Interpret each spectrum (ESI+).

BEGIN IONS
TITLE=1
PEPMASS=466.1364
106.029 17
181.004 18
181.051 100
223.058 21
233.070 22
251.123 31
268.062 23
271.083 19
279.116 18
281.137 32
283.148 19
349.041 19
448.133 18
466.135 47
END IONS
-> No annotation. RT = 143 s

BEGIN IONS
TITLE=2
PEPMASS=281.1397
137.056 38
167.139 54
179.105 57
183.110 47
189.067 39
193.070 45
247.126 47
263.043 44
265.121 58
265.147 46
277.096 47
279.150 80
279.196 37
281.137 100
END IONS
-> Not annotated. RT = 211 s

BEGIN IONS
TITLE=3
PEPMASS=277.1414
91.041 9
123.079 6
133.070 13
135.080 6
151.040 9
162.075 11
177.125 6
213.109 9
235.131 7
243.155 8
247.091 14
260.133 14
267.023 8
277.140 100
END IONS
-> Mass differences fit H2S to 243.155, C2H2O to 235.131. RT = 212 s

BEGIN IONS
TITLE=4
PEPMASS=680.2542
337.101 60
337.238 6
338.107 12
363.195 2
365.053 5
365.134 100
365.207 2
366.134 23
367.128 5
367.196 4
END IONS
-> Formula candidates: C32H42NO15+ 0.30. RT = 339 s

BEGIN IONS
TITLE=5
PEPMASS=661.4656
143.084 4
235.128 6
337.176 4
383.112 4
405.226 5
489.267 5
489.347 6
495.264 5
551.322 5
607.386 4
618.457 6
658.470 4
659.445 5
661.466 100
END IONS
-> Best ion formula, uncertain: C37H66NaO8+. The call may need more than this one scan. RT = 536 s

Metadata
Source: Homo sapiens
Instrument: maXis
Preparation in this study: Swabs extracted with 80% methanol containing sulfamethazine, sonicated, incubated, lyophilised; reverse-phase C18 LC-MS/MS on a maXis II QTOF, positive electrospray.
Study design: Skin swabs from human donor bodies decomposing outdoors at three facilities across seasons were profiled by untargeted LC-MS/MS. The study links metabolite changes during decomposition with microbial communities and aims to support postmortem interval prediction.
Material: skin swab
Clinical group: deceased
Extract: 80% methanol
Method: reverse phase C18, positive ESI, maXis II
Treatment: decomposition of donor body outdoors
Dataset: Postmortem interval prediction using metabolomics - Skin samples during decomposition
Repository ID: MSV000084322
